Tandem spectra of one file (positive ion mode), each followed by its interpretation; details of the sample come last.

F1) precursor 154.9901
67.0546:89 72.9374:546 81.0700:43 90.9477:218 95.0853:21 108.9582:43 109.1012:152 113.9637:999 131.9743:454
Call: Reads as inorganic or metal-containing ion. Retention 172 s.

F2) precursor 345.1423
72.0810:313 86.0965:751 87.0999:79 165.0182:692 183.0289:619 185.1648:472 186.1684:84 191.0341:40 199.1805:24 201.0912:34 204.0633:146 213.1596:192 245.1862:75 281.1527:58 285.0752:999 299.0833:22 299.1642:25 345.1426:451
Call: Tentative composition C14H17N8O3+. May be an in-source fragment. Retention 173 s.

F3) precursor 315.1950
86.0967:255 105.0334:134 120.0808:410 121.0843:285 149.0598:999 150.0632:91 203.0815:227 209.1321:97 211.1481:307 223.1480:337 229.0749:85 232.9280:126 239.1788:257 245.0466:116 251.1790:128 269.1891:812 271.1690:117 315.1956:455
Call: Mass differences fit CH2O2 to 269.1891, CH2O2 + H2O to 251.1790. By mass alone: 120.0808 C8H10N+, 86.0967 C5H12N+. Formula: undetermined. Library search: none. Retention 173 s.

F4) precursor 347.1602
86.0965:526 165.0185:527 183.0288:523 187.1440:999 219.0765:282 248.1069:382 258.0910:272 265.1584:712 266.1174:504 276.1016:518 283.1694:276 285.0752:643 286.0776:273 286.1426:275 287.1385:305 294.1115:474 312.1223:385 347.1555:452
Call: Mass differences fit H2O + NH3 to 312.1223, C2H4O2 to 287.1385. Tentative composition C18H23N2O5+. Retention 174 s.

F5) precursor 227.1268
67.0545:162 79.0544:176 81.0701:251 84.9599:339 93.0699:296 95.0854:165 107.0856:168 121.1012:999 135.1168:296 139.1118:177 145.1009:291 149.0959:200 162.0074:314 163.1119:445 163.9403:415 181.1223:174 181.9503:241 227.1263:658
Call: Mass differences fit CH2O2 to 181.1223, CH2O2 + H2O to 163.1119, C5H8O4 to 95.0854, C6H10O4 to 81.0701. By mass alone: 163.1119 C11H15O+, 135.1168 C10H15+, 121.1012 C9H13+, 93.0699 C7H9+, 81.0701 C6H9+. Formula: undetermined. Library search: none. Retention 174 s.

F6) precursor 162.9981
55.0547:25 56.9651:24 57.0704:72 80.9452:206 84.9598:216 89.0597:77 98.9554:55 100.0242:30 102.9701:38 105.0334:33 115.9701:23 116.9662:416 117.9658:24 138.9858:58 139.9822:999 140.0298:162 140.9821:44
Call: Reads as inorganic or metal-containing ion. Retention 175 s.

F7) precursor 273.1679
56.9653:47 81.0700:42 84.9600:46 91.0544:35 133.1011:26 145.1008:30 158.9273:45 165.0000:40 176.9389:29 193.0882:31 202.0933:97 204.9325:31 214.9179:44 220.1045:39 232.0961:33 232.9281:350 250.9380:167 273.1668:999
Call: Tentative composition C12H26NaO5+. Another ion of the same compound would help confirm this. Retention 176 s.

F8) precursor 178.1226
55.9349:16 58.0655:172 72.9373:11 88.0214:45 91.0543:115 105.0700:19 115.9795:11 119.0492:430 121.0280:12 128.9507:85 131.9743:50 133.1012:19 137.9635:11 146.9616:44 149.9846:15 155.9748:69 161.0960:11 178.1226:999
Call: Mass differences fit C3H9N to 119.0492. Assigned ions: 119.0492 C8H7O+, 105.0700 C8H9+, 91.0543 C7H7+, 58.0655 C3H8N+. Likely trimethyl(phenacyl)azanium, C[N+](C)(C)CC(=O)c1ccccc1 (C11H16NO, [M]+). Retention 176 s.
Possible structures for C11H16NO [M]+ (probability): trimethyl(phenacyl)azanium, C[N+](C)(C)CC(=O)c1ccccc1 74% | none of these 26%

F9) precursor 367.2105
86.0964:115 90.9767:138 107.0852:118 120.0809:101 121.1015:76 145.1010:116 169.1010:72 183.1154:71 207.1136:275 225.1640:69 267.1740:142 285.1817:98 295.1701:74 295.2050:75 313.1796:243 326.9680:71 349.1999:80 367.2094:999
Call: Mass differences fit H2O to 349.1999, 3 H2O to 313.1796. By mass alone: 145.1010 C11H13+, 121.1015 C9H13+, 120.0809 C8H10N+, 107.0852 C8H11+, 86.0964 C5H12N+. Formula: undetermined. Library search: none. Retention 176 s.

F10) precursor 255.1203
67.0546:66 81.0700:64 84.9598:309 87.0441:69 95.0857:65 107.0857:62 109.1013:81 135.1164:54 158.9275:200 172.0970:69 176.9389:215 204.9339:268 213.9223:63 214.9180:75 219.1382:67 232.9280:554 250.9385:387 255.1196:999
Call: Reads as inorganic or metal-containing ion. Retention 178 s.

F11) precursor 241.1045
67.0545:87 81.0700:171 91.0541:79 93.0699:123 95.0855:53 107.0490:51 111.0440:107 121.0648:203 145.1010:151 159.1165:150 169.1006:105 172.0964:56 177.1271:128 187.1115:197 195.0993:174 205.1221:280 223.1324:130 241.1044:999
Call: Mass differences fit CH2O2 to 195.0993. Ion formula C10H18NaO5+; adduct and structure open. Another ion of the same compound would help confirm this. Retention 178 s.

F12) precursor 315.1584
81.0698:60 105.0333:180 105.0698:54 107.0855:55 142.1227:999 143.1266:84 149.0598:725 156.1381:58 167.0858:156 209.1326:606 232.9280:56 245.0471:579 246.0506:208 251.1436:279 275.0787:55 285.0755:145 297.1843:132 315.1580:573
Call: Mass differences fit CH2O2 + H2O to 251.1436. By mass alone: 167.0858 C13H11+, 156.1381 C9H18NO+, 142.1227 C8H16NO+, 107.0855 C8H11+, 81.0698 C6H9+. Formula: undetermined. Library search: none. Retention 179 s.

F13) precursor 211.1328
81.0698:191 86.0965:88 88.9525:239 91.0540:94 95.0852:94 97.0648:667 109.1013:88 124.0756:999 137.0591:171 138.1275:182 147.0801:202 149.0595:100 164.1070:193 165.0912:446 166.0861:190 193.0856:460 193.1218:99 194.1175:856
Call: Mass differences fit C2H6O to 165.0912. Ion formula C12H19O3+; adduct and structure open. This scan alone may not settle the call. Much of the strong signal is not assigned to this ion. Retention 180 s.

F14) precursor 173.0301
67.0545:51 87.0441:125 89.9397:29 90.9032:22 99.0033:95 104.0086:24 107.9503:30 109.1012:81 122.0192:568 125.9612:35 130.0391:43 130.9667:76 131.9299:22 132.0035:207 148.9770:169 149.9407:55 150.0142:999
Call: Reads as inorganic or metal-containing ion. This scan alone may not settle the call. Retention 180 s.

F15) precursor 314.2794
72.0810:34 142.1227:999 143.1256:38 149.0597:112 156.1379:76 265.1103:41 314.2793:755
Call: By mass alone: 156.1379 C9H18NO+, 142.1227 C8H16NO+. Candidate ion formulas, none certain: C17H36N3O2+, score 0.75. If right, neutral C17H35N3O2, [M+H]+. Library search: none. Retention 181 s.

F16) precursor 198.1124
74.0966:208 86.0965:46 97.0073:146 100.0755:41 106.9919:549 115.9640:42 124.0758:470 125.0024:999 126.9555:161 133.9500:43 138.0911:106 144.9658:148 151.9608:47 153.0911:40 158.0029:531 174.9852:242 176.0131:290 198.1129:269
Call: Mass differences fit C2H4O2 to 138.0911. Tentative composition C10H16NO3+. Much of the strong signal is not assigned to this ion. Retention 181 s.

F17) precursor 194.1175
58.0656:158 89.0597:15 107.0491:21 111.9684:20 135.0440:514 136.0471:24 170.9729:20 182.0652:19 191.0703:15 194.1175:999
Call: Mass differences fit C3H9N to 135.0440. Peaks explained: 135.0440 C8H7O2+, 107.0491 C7H7O+, 58.0656 C3H8N+. [M]+ of C11H16NO2; best candidate, uncertain: (4-carboxyphenyl)methyl-trimethylazanium, C[N+](C)(C)Cc1ccc(C(=O)O)cc1. Retention 182 s.
Possible structures for C11H16NO2 [M]+ (probability): (4-carboxyphenyl)methyl-trimethylazanium, C[N+](C)(C)Cc1ccc(C(=O)O)cc1 57% | (3-carboxyphenyl)methyl-trimethylazanium, C[N+](C)(C)Cc1cccc(C(=O)O)c1 6% | none of these 37%

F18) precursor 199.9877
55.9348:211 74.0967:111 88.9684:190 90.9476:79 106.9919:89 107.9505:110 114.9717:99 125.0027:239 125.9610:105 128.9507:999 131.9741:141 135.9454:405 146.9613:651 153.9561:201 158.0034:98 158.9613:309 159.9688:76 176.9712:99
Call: Reads as inorganic or metal-containing ion. Retention 182 s.

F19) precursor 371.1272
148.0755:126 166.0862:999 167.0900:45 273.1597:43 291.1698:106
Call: Mass differences fit SO3 to 291.1698. By mass alone: 166.0862 C9H12NO2+. Candidate ion formulas, none certain: C16H23N2O6S+, score 0.57. If right, neutral C16H22N2O6S, [M+H]+. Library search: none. Retention 184 s.

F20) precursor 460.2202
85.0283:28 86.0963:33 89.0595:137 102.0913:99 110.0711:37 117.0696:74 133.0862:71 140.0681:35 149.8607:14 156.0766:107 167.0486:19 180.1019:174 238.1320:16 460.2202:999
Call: Tentatively Dicoumaroyl Spermidine, O=C(C=Cc1ccc(O)cc1)NCCCCNCCCNC(=O)C=Cc1ccc(O)cc1 or a related isomer (C25H31N3O4, [M+Na]+). Another ion of the same compound would help confirm this. Retention 184 s.

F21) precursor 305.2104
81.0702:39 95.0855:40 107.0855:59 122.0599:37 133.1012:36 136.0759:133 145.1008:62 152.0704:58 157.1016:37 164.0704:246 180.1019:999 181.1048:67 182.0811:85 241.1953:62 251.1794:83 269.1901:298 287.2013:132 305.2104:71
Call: Mass differences fit 2 H2O to 269.1901. Tentative composition C19H29O3+. Another ion of the same compound would help confirm this. Much of the strong signal is not assigned to this ion. Retention 185 s.

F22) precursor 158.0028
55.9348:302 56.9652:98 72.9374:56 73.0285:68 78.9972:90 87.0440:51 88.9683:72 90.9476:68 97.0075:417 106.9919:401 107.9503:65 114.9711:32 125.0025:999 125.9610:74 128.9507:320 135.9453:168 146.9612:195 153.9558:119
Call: Formula: undetermined. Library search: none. Retention 185 s.

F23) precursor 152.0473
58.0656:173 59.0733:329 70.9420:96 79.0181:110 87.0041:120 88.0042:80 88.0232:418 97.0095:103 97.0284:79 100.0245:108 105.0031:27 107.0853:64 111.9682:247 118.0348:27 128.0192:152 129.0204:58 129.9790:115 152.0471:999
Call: Tentative composition C6H11KNO+. Another ion of the same compound would help confirm this. Retention 186 s.

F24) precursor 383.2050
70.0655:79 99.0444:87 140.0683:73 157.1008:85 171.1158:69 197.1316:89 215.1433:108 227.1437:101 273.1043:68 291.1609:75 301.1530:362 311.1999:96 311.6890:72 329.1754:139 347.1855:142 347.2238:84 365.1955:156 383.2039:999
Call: Mass differences fit H2O to 365.1955. By mass alone: 157.1008 C12H13+, 99.0444 C5H7O2+, 70.0655 C4H8N+. Formula: undetermined. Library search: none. Retention 187 s.

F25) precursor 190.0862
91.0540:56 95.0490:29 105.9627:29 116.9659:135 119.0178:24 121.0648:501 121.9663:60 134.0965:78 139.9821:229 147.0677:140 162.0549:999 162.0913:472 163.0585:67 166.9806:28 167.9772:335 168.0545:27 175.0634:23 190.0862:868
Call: Mass differences fit CO to 162.0913, C2H4 to 162.0549. Assigned ions: 162.0913 C10H12NO+, 162.0549 C9H8NO2+, 134.0965 C9H12N+, 121.0648 C8H9O+. Tentative composition C11H12NO2+. Retention 187 s.

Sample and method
Organism or sample type: Mus musculus
Acquired on: Q Exactive
Preparation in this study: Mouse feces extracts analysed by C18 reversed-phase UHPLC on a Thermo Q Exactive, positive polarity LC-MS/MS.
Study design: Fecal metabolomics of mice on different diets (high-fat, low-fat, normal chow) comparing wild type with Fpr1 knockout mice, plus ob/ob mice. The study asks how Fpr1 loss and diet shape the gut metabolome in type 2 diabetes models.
Run details: medium: low-fat diet; material: feces; genotype: wild type
Data set: SEED - Fpr1
Keywords: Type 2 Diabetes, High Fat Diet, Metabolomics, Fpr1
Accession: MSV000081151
